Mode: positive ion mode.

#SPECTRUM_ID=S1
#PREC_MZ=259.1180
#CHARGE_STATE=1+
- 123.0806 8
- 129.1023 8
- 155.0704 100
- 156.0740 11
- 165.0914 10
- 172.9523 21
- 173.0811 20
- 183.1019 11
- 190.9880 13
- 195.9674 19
Best ion formula, uncertain: C12H19O6+. Estimated probability 0.55. Eluted at 187 s.
Structure candidates for C12H18O6 [M+H]+, most likely first: 0.30 CC(=O)C1(C)CC2(O)OC(C)(C(C)=O)OC2(C)O1; 0.70 other
Peak formulas, by exact mass: 183.1019: C10H15O3+ (C2H4O3 lost); 173.0811: C8H13O4+ (C4H6O2 lost); 165.0914: C10H13O2+ (C2H6O4 lost); 155.0704: C8H11O3+; 123.0806: C8H11O+

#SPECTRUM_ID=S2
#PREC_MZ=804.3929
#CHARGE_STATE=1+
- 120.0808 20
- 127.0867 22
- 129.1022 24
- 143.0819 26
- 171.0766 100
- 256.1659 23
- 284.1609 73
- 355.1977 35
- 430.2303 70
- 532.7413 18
Fragments with one fitting formula: 171.0766 C7H11N2O3+, 143.0819 C6H11N2O2+, 129.1022 C6H13N2O+, 127.0867 C6H11N2O+, 120.0808 C8H10N+. Possible markers: 120.0808 (phenylalanine immonium). Eluted at 170 s.

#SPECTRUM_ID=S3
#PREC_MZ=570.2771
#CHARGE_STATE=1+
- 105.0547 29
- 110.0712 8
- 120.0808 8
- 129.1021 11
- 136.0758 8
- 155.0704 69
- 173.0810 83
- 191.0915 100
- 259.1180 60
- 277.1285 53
Ion C24H44NO14+, likely [2M+NH4]+ of C12H20O7; structure open. This ion alone may not settle the call. Estimated probability 0.82. Eluted at 187 s.
Peak formulas, by exact mass: 277.1285: C12H21O7+; 259.1180: C12H19O6+; 191.0915: C8H15O5+; 173.0810: C8H13O4+; 155.0704: C8H11O3+; 136.0758: C8H10NO+; 120.0808: C8H10N+; 105.0547: C4H9O3+

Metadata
Organism or sample type: Variovorax sp. YR750
Acquired on: Q Exactive
Preparation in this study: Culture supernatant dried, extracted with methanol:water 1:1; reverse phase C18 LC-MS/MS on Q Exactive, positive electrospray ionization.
Strain: Variovorax sp. YR750
Medium: R2A
Extract: methanol-water (1:1)
Method: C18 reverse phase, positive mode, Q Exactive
Material: culture supernatant
Project: Populus trees 153 microbial isolates
Repository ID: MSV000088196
